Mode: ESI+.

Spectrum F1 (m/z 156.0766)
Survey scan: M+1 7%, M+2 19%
Main peaks: 110.0712 [C5H8N3+ (CH2O2 lost)] | Other peaks: 47.9314 48.9772 57.9297 62.9394 93.0447 [C5H5N2+ (CH5NO2 lost)] 95.0605 [C5H7N2+ (CH3NO2 lost)] 156.0762 [precursor]
Likely formula C6H9N3O2 ([M+H]+, ion C6H10N3O2+). Estimated probability 0.85. Retention 18.0 min. CE 50.
Structure candidates for C6H9N3O2 [M+H]+, most likely first: histidine, NC(Cc1c[nH]cn1)C(=O)O (0.42); none of these (0.58)

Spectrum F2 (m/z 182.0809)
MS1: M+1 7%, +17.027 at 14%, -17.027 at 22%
Main peaks: 49.9927 91.0541 [C7H7+ benzyl/tropylium] 119.0489 [C8H7O+ (CH5NO2 lost)] 123.0442 [C7H7O2+ (C2H5NO lost)] 136.0755 [C8H10NO+ tyrosine immonium] 155.9050
[M+H]+ of C9H11NO3, probably Tyrosine, NC(Cc1ccc(O)cc1)C(=O)O. Estimated probability 0.89. Retention 18.1 min. CE 50.
Structure candidates for C9H11NO3 [M+H]+, most likely first: Tyrosine, NC(Cc1ccc(O)cc1)C(=O)O (0.89); none of these (0.11)

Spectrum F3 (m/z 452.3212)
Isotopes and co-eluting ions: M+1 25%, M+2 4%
Main peaks: 57.0698 [C4H9+] 89.0597 [C4H9O2+] 155.0712 [C8H11O3+] 159.9763 162.0657 350.8456
Tentatively Bis[2-(2-butoxyethoxy)ethyl] hexandioate, CCCCOCCOCCOC(=O)CCCCC(=O)OCCOCCOCCCC (C22H42O8, [M+NH4]+). This scan alone may not settle the call. Estimated probability 0.68. Retention 18.1 min. CE 50.
Structure candidates for C22H42O8 [M+NH4]+, most likely first: Bis[2-(2-butoxyethoxy)ethyl] hexandioate, CCCCOCCOCCOC(=O)CCCCC(=O)OCCOCCOCCCC (0.68); bis[2-[2-(2-methylpropoxy)ethoxy]ethyl] hexanedioate, CC(C)COCCOCCOC(=O)CCCCC(=O)OCCOCCOCC(C)C (0.04); none of these (0.28)

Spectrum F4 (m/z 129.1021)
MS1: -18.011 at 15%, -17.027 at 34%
Main peaks: 84.0808 [C5H10N+ (CH3NO lost)] | Other peaks: 43.9573 73.9282 77.0489 84.0446 [C4H6NO+ (C2H7N lost)] 129.1025 [precursor]
Likely formula C6H12N2O ([M+H]+, ion C6H13N2O+). Class: Carboxylic acids and derivatives. Estimated probability 0.86. Retention 18.0 min. CE 50.
Structure candidates for C6H12N2O [M+H]+, most likely first: NC1CCCCNC1=O (0.18); none of these (0.82)

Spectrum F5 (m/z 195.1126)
Main peaks: 70.0650 [C4H8N+] 162.1528 195.1136 [precursor]
Likely formula C10H14N2O2 ([M+H]+, ion C10H15N2O2+). This scan alone may not settle the call. Estimated probability 0.82. The spectrum may be mixed. Retention 18.0 min. CE 50.
Structure candidates for C10H14N2O2 [M+H]+, most likely first: O=C1C2CCCN2C(=O)C2CCCN12 (0.36); none of these (0.64)

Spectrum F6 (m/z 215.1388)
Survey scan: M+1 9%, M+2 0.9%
Main peaks: 70.0650 [C4H8N+]
Likely H-Pro-Val-OH, CC(C)C(NC(=O)C1CCCN1)C(=O)O or a close isomer (C10H18N2O3, [M+H]+). Estimated probability 0.77. Retention 18.0 min. CE 50.
Structure candidates for C10H18N2O3 [M+H]+, most likely first: H-Pro-Val-OH, CC(C)C(NC(=O)C1CCCN1)C(=O)O (0.77); none of these (0.23)

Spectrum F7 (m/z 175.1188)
Main peaks: 60.0556 70.0651 [C4H8N+] 72.0809 [C4H10N+] 84.0808 [C5H10N+ (CH5N3O2 lost)] 112.0756
[M+H]+ of C6H14N4O2, probably Arginine, NC(N)=NCCCC(N)C(=O)O. Estimated probability 0.75. The spectrum may be mixed. Retention 18.0 min. CE 50.
Structure candidates for C6H14N4O2 [M+H]+, most likely first: Arginine, NC(N)=NCCCC(N)C(=O)O (0.75); none of these (0.25)

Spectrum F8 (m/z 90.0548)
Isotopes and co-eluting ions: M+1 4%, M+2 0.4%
Main peaks: 44.0494 [C2H6N+ (CH2O2 lost)] | Other peaks: 90.0549 [precursor]
Tentatively Alanine, CC(N)C(=O)O (C3H7NO2, [M+H]+). Class: Carboxylic acids and derivatives. Estimated probability 0.51. Retention 18.0 min. CE 50.
Structure candidates for C3H7NO2 [M+H]+, most likely first: Alanine, CC(N)C(=O)O (0.51); Sarcosine, CNCC(=O)O (0.13); none of these (0.36)

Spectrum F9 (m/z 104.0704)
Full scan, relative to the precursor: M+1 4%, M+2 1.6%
Main peaks: 56.0494 [C3H6N+ (CH4O2 lost)] 61.0106 | Other peaks: 57.0336 [C3H5O+ (CH5NO lost)] 58.0652 [C3H8N+ (CH2O2 lost)] 60.0808 [C3H10N+ (CO2 lost)] 87.0437 [C4H7O2+ (NH3 lost)] 104.0713 [precursor]
Likely formula C4H9NO2 ([M+H]+, ion C4H10NO2+). Estimated probability 0.86. Retention 18.1 min. CE 50.
Structure candidates for C4H9NO2 [M+H]+, most likely first: (3-aminooxetan-3-yl)methanol, NC1(CO)COC1 (0.11); none of these (0.89)

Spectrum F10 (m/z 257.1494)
Main peaks: 98.0601 [C5H8NO+] 98.0961 [C6H12N+] | Other peaks: 70.0649 [C4H8N+] 84.0810 [C5H10N+] 142.0818
Likely formula C12H20N2O4 ([M+H]+, ion C12H21N2O4+). Estimated probability 0.75. The spectrum may be mixed. Retention 18.0 min. CE 50.
Structure candidates for C12H20N2O4 [M+H]+, most likely first: CCC(C)C(NC(=O)CN1CCCC1=O)C(=O)O (0.10); CC(C)CC(NC(=O)C1CCCN1C=O)C(=O)O (in silico) (0.06); CCC(C)C(NC(=O)C1CCCN1C=O)C(=O)O (in silico) (0.05); CC(C)CC(NC(=O)CN1CCCC1=O)C(=O)O (0.03); none of these (0.76)

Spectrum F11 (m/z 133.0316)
Main peaks: 44.9794 [CHS+ (C4H8O2 lost)] 61.0106 [C2H5S+ (C3H4O2 lost)] 87.0262 [C4H7S+ (CH2O2 lost)] 87.0997 133.0319 [precursor] | Other peaks: 57.0334 [C3H5O+ (C2H4OS lost)] 85.0285 [C4H5O2+ (CH4S lost)] 86.0960
Likely formula C5H8O2S ([M+H]+, ion C5H9O2S+). Estimated probability 0.72. The spectrum may be mixed. Retention 18.0 min. CE 50.
Structure candidates for C5H8O2S [M+H]+, most likely first: 3-methylsulfanyloxolan-2-one, CSC1CCOC1=O (0.19); none of these (0.81)

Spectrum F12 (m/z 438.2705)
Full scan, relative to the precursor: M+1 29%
Main peaks: 84.0807 [C5H10N+] | Other peaks: 128.9623 129.1028 [C6H13N2O+] 149.1690 192.8411 216.2332 218.2546
Likely formula C21H35N5O5 ([M+H]+, ion C21H36N5O5+). This scan alone may not settle the call. Estimated probability 0.93. Retention 18.0 min. CE 50.
Structure candidates for C21H35N5O5 [M+H]+, most likely first: Lysyl-tyrosyl-lysine acetate, NCCCCC(N)C(=O)NC(Cc1ccc(O)cc1)C(=O)NC(CCCCN)C(=O)O (0.25); Lys-Lys-Tyr, NCCCCC(N)C(=O)NC(CCCCN)C(=O)NC(Cc1ccc(O)cc1)C(=O)O (0.22); none of these (0.53)

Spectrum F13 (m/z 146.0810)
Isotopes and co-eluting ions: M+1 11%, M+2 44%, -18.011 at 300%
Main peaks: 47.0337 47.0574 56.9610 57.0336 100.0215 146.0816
Ion formula C6H12NO3+; adduct and structure open. Retention 18.1 min. CE 50.

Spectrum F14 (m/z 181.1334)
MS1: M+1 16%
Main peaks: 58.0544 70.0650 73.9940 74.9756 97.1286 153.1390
Best ion formula, uncertain: C10H17N2O+. Much of the strong signal is not assigned to this ion. Retention 18.1 min. CE 50.

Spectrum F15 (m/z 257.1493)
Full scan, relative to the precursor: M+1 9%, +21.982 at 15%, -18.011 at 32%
Main peaks: 98.0964 [C6H12N+] | Other peaks: 60.0376 70.0651 [C4H8N+] 98.0600 [C5H8NO+] 145.9949 151.0941 152.1455 226.7495
Likely formula C12H20N2O4 ([M+H]+, ion C12H21N2O4+). Estimated probability 0.71. Retention 18.1 min. CE 50.
Structure candidates for C12H20N2O4 [M+H]+, most likely first: CCC(C)C(NC(=O)CN1CCCC1=O)C(=O)O (0.10); CC(C)CC(NC(=O)C1CCCN1C=O)C(=O)O (in silico) (0.06); CCC(C)C(NC(=O)C1CCCN1C=O)C(=O)O (in silico) (0.05); CC(C)CC(NC(=O)CN1CCCC1=O)C(=O)O (0.03); none of these (0.76)

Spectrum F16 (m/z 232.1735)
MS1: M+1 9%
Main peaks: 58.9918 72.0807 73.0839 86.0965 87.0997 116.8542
[M+H]+ of C11H22N2O3; a weak lead is ValylIsoleucine, CCC(C)C(NC(=O)C(N)C(C)C)C(=O)O or something close to it. Class: Carboxylic acids and derivatives. What was isolated is the M+1 isotope of that ion. Estimated probability 0.51. Retention 18.1 min. CE 50.

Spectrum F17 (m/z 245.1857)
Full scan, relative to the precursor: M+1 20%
Main peaks: 70.0650 [C4H8N+] 86.0963 [C5H12N+] | Other peaks: 69.0701 [C5H9+] 173.1930 181.0981
[M+H]+ of C12H24N2O3; a weak lead is H-Leu-Ile-OH, CCC(C)C(NC(=O)C(N)CC(C)C)C(=O)O or something close to it. Estimated probability 0.58. Retention 18.0 min. CE 50.

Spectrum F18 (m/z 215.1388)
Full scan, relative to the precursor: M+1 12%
Main peaks: 70.0650 [C4H8N+]
Likely H-Pro-Val-OH, CC(C)C(NC(=O)C1CCCN1)C(=O)O or a close isomer (C10H18N2O3, [M+H]+). Class: Carboxylic acids and derivatives. Estimated probability 0.77. Retention 18.1 min. CE 50.
Structure candidates for C10H18N2O3 [M+H]+, most likely first: H-Pro-Val-OH, CC(C)C(NC(=O)C1CCCN1)C(=O)O (0.77); none of these (0.23)

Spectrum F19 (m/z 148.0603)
Main peaks: 56.0494 [C3H6N+ (C2H4O4 lost)] 84.0443 [C4H6NO+ (CH2O2 + H2O lost)] 84.0809 85.0843 | Other peaks: 70.9287 125.0847
[M+H]+ of C5H9NO4, probably glutamic acid, NC(CCC(=O)O)C(=O)O. Class: Carboxylic acids and derivatives. Estimated probability 0.87. The spectrum may be mixed. Retention 18.0 min. CE 50.
Structure candidates for C5H9NO4 [M+H]+, most likely first: glutamic acid, NC(CCC(=O)O)C(=O)O (0.87); none of these (0.13)

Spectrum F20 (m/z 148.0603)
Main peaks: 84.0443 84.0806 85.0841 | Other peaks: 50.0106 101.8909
Likely formula C5H9NO4 ([M+H]+, ion C5H10NO4+). The spectrum may be mixed. Retention 18.1 min. CE 50.

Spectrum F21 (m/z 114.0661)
Main peaks: 44.0495 [C2H6N+ (C2H2N2O lost)] 68.0497 114.0666 [precursor]
Tentatively Creatinine, CN1CC(=O)NC1=N (C4H7N3O, [M+H]+). Estimated probability 0.51. The spectrum may be mixed. Retention 18.0 min. CE 50.
Structure candidates for C4H7N3O [M+H]+, most likely first: Creatinine, CN1CC(=O)NC1=N (0.51); none of these (0.49)

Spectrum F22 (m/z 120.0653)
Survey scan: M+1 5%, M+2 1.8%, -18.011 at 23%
Main peaks: 56.0494 [C3H6N+ (CH2O2 + H2O lost)] 74.0600 [C3H8NO+ (CH2O2 lost)] 93.0700 103.0541 | Other peaks: 42.0338 [C2H4N+ (C2H6O3 lost)] 84.0443 [C4H6NO+ (2 H2O lost)] 91.0541 95.0490 102.0547 [C4H8NO2+ (H2O lost)] 105.0447
Ion formula C4H10NO3+; adduct and structure open. Class: Carboxylic acids and derivatives. Estimated probability 1.00. Retention 18.1 min. CE 50.

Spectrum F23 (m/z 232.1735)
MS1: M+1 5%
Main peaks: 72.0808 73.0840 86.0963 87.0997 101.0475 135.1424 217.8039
[M+H]+ of C11H22N2O3; a weak lead is ValylIsoleucine, CCC(C)C(NC(=O)C(N)C(C)C)C(=O)O or something close to it. What was isolated is the M+1 isotope of that ion. Estimated probability 0.51. Retention 18.0 min. CE 50.

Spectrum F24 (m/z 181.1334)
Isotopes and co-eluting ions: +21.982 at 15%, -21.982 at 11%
Main peaks: 48.0031 70.0652 [C4H8N+] 113.9898 153.1393 [C9H17N2+ (CO lost)]
Likely formula C10H16N2O ([M+H]+, ion C10H17N2O+). Estimated probability 0.88. Retention 18.0 min. CE 50.
Structure candidates for C10H16N2O [M+H]+, most likely first: Smipine, O=CN1CCCCC1C1=NCCC1 (0.23); 2-(3,4-dihydro-2H-pyrrol-4-yl)piperidine-1-carbaldehyde, O=CN1CCCCC1C1C=NCC1 (0.09); none of these (0.68)

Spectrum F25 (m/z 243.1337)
Main peaks: 58.0654 [C3H8N+] 84.0809 [C5H10N+] 86.0965 [C5H12N+] 98.0600 [C5H8NO+] 98.0963 [C6H12N+] | Other peaks: 97.0266
Best ion formula, uncertain: C11H19N2O4+. Estimated probability 0.88. The spectrum may be mixed. Retention 18.1 min. CE 50.

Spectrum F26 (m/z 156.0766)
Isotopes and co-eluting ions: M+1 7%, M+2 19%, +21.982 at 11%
Main peaks: 110.0711 [C5H8N3+ (CH2O2 lost)] | Other peaks: 70.0993 83.0602 [C4H7N2+ (C2H3NO2 lost)] 143.9706
Likely formula C6H9N3O2 ([M+H]+, ion C6H10N3O2+). Estimated probability 0.83. Retention 18.1 min. CE 50.
Structure candidates for C6H9N3O2 [M+H]+, most likely first: histidine, NC(Cc1c[nH]cn1)C(=O)O (0.37); none of these (0.63)

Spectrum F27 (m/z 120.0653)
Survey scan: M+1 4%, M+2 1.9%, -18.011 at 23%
Main peaks: 56.0494 [C3H6N+ (CH2O2 + H2O lost)] 74.0599 [C3H8NO+ (CH2O2 lost)] 103.0541 | Other peaks: 42.0337 [C2H4N+ (C2H6O3 lost)] 57.0332 91.0542 93.0697 102.0548 [C4H8NO2+ (H2O lost)] 105.0447
Ion formula C4H10NO3+; adduct and structure open. Estimated probability 1.00. Retention 18.0 min. CE 50.

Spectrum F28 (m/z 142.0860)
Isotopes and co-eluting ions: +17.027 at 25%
Main peaks: 46.9632 70.0651 [C4H8N+ (C3H4O2 lost)] 96.0808 [C6H10N+ (CH2O2 lost)] 142.0861 [precursor]
Likely formula C7H11NO2 ([M+H]+, ion C7H12NO2+). Estimated probability 0.76. Retention 18.0 min. CE 50.
Structure candidates for C7H11NO2 [M+H]+, most likely first: CC1OC(=O)C2CCCN12 (0.07); 1,4-dimethyl-2,3-dihydropyrrole-2-carboxylic acid, CC1=CN(C)C(C(=O)O)C1 (0.03); none of these (0.90)

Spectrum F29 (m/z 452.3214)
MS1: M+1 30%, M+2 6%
Main peaks: 57.0699 [C4H9+] 83.0859 [C6H11+] 89.0597 [C4H9O2+] 155.0697 [C8H11O3+] 276.8477 444.1519
[M+NH4]+ of C22H42O8; a weak lead is Bis[2-(2-butoxyethoxy)ethyl] hexandioate, CCCCOCCOCCOC(=O)CCCCC(=O)OCCOCCOCCCC or something close to it. Estimated probability 0.56. Retention 18.0 min. CE 50.
Structure candidates for C22H42O8 [M+NH4]+, most likely first: Bis[2-(2-butoxyethoxy)ethyl] hexandioate, CCCCOCCOCCOC(=O)CCCCC(=O)OCCOCCOCCCC (0.36); none of these (0.64)

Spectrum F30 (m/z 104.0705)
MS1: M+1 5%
Main peaks: 56.0494 [C3H6N+ (CH4O2 lost)] 61.0106 | Other peaks: 57.0336 [C3H5O+ (CH5NO lost)] 58.0651 [C3H8N+ (CH2O2 lost)] 74.0600 [C3H8NO+ (CH2O lost)] 87.0441 [C4H7O2+ (NH3 lost)] 104.0705 [precursor]
Likely formula C4H9NO2 ([M+H]+, ion C4H10NO2+). Estimated probability 0.86. Retention 18.0 min. CE 50.
Structure candidates for C4H9NO2 [M+H]+, most likely first: (3-aminooxetan-3-yl)methanol, NC1(CO)COC1 (0.11); none of these (0.89)

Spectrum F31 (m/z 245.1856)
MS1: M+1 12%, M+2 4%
Main peaks: 86.0964 [C5H12N+] | Other peaks: 69.0701 [C5H9+] 70.0650 [C4H8N+] 129.9561
[M+H]+ of C12H24N2O3; a weak lead is H-Leu-Ile-OH, CCC(C)C(NC(=O)C(N)CC(C)C)C(=O)O or something close to it. Estimated probability 0.58. Retention 18.1 min. CE 50.

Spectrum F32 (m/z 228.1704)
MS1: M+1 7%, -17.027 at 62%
Main peaks: 70.0653 [C4H8N+] 72.0807 [C4H10N+] 99.0913 [C5H11N2+] 124.0399 [C6H6NO2+] 127.0868 [C6H11N2O+] 183.1501 211.1448 [C11H19N2O2+ (NH3 lost)]
Likely formula C11H21N3O2 ([M+H]+, ion C11H22N3O2+). Estimated probability 0.86. Retention 18.1 min. CE 50.

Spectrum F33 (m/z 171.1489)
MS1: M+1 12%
Main peaks: 46.0652 [C2H8N+] 72.0445 [C3H6NO+ (C6H13N lost)] 89.0711 [C3H9N2O+ (C6H10 lost)] 104.9026 157.8131 167.9425
Tentatively 3-Cyclohexyl-1,1-dimethylurea, CN(C)C(=O)NC1CCCCC1 (C9H18N2O, [M+H]+). Estimated probability 0.62. Retention 18.1 min. CE 50.
Structure candidates for C9H18N2O [M+H]+, most likely first: 3-Cyclohexyl-1,1-dimethylurea, CN(C)C(=O)NC1CCCCC1 (0.62); none of these (0.38)

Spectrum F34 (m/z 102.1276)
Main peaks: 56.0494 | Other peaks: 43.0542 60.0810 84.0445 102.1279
Ion formula C6H16N+; adduct and structure open. The spectrum may be mixed. Retention 18.0 min. CE 50.

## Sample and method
Instrument: Thermo Orbitrap Exploris 240
Run type: pooled QC
Sample metadata: material: Bacterial cells
Study: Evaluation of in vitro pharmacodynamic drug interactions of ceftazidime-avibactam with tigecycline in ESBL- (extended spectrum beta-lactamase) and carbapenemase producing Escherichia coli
